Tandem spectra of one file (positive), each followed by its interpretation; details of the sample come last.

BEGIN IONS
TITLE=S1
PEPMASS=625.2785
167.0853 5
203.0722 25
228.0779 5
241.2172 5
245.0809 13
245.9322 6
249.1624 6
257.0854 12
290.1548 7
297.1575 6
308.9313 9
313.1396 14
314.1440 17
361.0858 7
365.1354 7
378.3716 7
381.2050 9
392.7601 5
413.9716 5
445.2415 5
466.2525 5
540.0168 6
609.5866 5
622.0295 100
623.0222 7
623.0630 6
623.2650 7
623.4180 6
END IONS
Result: Best ion formula, uncertain: C38H41O8+. A better scan would help confirm this. Some main peaks are unassigned, so the spectrum may be mixed. tR 9.6 min.

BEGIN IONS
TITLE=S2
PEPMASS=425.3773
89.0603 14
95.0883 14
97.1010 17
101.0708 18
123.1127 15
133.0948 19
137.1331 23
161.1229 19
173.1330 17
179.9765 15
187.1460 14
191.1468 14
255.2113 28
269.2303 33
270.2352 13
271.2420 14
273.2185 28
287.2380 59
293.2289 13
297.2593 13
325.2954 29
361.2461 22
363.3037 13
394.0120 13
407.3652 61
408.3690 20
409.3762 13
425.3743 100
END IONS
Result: Low-mass fragments fit 173.1330 C13H17+, 137.1331 C10H17+, 101.0708 C4H9N2O+, 97.1010 C7H13+, 89.0603 C4H9O2+. Possible markers: 89.0603 (polyethylene glycol unit). No formula scored well. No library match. tR 9.7 min.

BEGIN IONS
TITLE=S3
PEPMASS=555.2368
147.0444 5 C9H7O2+
189.0509 9
189.0919 8 C12H13O2+
203.0368 5
210.0681 6
215.0302 7
217.0521 7
227.0757 7
229.0853 7 C14H13O3+
239.0727 6
243.1020 8 C15H15O3+
245.0812 100 C14H13O4+
246.0820 16
247.0875 6
253.0875 10
257.0797 28
271.0992 12
285.1431 6
313.1435 66 C19H21O4+
314.1486 18
323.1243 7
431.1081 6
487.1742 96 C29H27O7+ (C5H8 lost)
488.1843 28 C29H28O7+•
489.1768 12
499.1752 23 C30H27O7+ (C4H8 lost)
501.1767 7
555.2390 22 C34H35O7+ (precursor)
END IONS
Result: C34H35O7+; most likely C34H34O7 as [M+H]+. No structure assigned. Estimated probability 0.90. tR 9.6 min.

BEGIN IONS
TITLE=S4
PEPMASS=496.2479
183.1028 6 C10H15O3+
184.1127 25 C13H14N+
215.0352 4 C12H7O4+
229.0868 4 C14H13O3+
245.0786 4
257.0808 21 C15H13O4+
259.0939 4
271.0979 16 C16H15O4+
313.1432 100 C19H21O4+
314.1460 19
440.1859 9 C28H26NO4+ (C4H8 lost)
441.1975 5
496.2487 32 C32H34NO4+ (precursor)
END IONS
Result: Best ion formula, uncertain: C32H34NO4+. Estimated probability 0.77. tR 9.6 min.

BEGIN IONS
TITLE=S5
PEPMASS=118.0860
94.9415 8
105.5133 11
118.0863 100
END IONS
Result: Composition C5H12NO2+; not identified further. A better scan would help confirm this. tR 9.5 min.

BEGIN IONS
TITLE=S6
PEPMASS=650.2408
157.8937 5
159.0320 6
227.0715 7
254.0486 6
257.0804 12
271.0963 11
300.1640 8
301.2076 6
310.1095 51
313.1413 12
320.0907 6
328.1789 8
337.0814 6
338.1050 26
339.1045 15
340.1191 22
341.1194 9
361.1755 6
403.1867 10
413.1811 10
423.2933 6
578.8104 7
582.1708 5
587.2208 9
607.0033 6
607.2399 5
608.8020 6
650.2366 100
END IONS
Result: Composition C38H36NO9+; not identified further. A better scan would help confirm this. tR 9.5 min.

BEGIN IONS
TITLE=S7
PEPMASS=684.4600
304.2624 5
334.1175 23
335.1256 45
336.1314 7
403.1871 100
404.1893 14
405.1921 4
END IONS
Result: Candidate ion formulas, none certain: C35H68NNaO8P+ (score 0.08, explains 87%). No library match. tR 9.4 min.

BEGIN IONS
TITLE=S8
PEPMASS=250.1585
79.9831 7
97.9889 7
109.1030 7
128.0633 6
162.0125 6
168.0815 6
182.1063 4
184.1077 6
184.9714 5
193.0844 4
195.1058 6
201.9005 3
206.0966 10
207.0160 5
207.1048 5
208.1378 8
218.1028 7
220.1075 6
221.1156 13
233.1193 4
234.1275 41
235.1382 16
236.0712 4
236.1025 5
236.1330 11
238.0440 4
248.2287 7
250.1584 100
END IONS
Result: Composition C18H20N+; not identified further. A better scan would help confirm this. tR 9.7 min.

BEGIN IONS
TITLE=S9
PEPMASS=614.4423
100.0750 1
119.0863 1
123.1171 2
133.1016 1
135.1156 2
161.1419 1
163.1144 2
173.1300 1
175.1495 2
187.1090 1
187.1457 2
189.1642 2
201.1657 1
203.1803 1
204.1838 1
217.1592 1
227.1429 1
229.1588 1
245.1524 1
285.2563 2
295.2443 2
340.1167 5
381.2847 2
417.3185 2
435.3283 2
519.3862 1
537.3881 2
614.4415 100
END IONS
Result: Best ion formula, uncertain: C37H60NO6+. tR 9.5 min.

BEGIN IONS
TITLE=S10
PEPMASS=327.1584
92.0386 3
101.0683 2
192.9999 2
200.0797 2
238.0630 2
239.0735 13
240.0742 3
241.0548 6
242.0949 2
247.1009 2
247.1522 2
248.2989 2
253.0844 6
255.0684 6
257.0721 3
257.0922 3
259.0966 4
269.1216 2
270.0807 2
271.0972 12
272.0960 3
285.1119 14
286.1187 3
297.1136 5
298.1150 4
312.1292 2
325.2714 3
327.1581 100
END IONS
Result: Best ion formula, uncertain: C20H23O4+. A better scan would help confirm this. tR 9.6 min.

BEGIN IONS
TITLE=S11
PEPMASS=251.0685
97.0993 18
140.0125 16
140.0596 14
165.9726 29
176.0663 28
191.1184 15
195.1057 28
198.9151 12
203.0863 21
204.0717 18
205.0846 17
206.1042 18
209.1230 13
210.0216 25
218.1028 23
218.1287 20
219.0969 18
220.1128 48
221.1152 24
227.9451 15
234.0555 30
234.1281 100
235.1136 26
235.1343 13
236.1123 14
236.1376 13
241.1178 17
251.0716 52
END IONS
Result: Composition C14H12NaO3+; not identified further. Another ion of the same compound would help confirm this. tR 9.7 min.

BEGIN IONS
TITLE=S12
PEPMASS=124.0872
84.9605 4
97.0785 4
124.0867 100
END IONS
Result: Composition C6H10N3+; not identified further. A better scan would help confirm this. tR 9.5 min.

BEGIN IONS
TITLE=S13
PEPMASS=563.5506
247.2390 9 C13H31N2O2+
265.2546 6
281.0800 6
282.2799 100 C18H36NO+
283.2819 14
304.2637 11 C20H34NO+
END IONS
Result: Composition C36H71N2O2+; not identified further. A better scan would help confirm this. Estimated probability 0.92. tR 9.4 min.

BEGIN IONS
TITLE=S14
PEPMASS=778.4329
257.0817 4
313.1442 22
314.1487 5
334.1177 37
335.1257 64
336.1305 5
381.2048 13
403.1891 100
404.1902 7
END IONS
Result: Best ion formula, uncertain: C48H60NO8+. Another ion of the same compound would help confirm this. tR 9.4 min.

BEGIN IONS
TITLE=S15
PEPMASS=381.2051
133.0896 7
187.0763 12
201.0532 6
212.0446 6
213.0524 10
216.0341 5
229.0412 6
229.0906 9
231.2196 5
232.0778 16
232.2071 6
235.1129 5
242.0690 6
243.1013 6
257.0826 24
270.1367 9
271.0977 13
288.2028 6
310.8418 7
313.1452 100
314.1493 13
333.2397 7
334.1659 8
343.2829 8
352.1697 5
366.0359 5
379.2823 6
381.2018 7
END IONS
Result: Best ion formula, uncertain: C22H30NaO4+. tR 9.6 min.

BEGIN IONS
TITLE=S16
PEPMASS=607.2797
194.0978 9
252.1755 9 C18H22N+
308.0881 5
310.1067 30 C18H16NO4+
323.0800 5
338.1025 89 C19H16NO5+
339.1075 27
340.1211 15 C22H16N2O2+•
521.2033 5
549.2441 9
551.2477 4
589.2693 70 C37H37N2O5+ (H2O lost)
590.2731 21
605.2640 8
607.2798 100 C37H39N2O6+ (precursor)
END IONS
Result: Best ion formula, uncertain: C37H39N2O6+. Estimated probability 0.74. tR 9.5 min.

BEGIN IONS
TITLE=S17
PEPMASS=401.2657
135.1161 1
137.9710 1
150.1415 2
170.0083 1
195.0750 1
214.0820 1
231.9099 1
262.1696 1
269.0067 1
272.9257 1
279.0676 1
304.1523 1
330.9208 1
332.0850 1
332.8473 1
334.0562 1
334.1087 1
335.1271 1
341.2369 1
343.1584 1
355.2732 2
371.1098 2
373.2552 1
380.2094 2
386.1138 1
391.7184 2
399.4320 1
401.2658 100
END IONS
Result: Best ion formula, uncertain: C23H38NaO4+. Another ion of the same compound would help confirm this. tR 9.5 min.

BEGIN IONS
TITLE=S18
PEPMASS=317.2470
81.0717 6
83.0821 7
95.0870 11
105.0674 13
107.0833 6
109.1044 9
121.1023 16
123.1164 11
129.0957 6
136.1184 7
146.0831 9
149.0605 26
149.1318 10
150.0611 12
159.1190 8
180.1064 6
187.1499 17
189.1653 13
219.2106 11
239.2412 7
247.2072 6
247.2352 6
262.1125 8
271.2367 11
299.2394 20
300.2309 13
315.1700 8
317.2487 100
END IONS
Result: Best ion formula, uncertain: C21H33O2+. tR 9.8 min.

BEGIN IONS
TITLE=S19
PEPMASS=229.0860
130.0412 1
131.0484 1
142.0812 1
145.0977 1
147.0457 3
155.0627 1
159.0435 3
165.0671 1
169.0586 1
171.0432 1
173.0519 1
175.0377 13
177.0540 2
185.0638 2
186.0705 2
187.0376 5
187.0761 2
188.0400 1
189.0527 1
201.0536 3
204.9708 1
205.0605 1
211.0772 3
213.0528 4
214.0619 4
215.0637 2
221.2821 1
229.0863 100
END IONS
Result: Composition C14H13O3+; not identified further. A better scan would help confirm this. tR 9.3 min.

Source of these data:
Source: Citrus sinensis
Mass spectrometer: maXis 4G
Preparation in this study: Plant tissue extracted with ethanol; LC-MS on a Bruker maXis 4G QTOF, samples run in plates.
Strain: Valencia
Hlb disease rating: 2.5
Genotype: rootstock: Swingle
Health: Unclassified
Material: Roots
Dataset: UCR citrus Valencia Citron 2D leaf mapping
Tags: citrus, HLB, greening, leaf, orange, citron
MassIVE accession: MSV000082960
